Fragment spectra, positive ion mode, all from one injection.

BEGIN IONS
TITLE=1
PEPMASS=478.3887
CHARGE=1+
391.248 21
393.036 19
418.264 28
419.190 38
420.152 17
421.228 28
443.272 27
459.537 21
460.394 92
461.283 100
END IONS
Ion formula probably C29H52NO4+. A better scan would help confirm this. RT 30.0 min.

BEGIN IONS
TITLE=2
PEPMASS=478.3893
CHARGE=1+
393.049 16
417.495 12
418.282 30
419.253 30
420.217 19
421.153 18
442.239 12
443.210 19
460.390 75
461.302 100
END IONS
Ion formula probably C29H52NO4+. A better scan would help confirm this. RT 30.5 min.

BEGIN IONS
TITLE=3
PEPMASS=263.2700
104.992 9
132.139 100 C7H18NO+
146.154 2
245.227 1
END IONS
Ion formula probably C14H35N2O2+. (p = 0.74). RT 31.4 min.

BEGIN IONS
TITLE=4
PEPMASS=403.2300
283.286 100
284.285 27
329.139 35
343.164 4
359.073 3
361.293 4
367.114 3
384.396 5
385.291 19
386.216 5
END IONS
Ion formula probably C20H35O8+. A better scan would help confirm this. Some main peaks are unassigned, so the spectrum may be mixed. RT 30.6 min.

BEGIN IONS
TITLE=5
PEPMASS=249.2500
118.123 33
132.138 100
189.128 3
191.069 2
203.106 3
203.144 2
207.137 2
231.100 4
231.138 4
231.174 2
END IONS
Unassigned. RT 31.8 min.

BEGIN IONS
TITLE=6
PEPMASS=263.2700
104.992 9
132.138 100 C7H18NO+
146.154 2
245.153 1
245.227 1
263.266 1
END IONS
Ion formula probably C14H35N2O2+. (p = 0.74). RT 31.8 min.

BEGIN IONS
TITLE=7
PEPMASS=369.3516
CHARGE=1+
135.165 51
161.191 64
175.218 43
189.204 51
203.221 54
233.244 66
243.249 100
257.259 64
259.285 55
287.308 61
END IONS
The ion is C27H45+. A better scan would help confirm this. Some main peaks are unassigned, so the spectrum may be mixed. RT 30.3 min.

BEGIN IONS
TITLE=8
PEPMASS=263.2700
104.992 9
132.139 100 C7H18NO+
146.154 2
245.226 1
END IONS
Ion formula probably C14H35N2O2+. (p = 0.74). RT 31.0 min.

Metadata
Instrument: LTQ Velos ETD
This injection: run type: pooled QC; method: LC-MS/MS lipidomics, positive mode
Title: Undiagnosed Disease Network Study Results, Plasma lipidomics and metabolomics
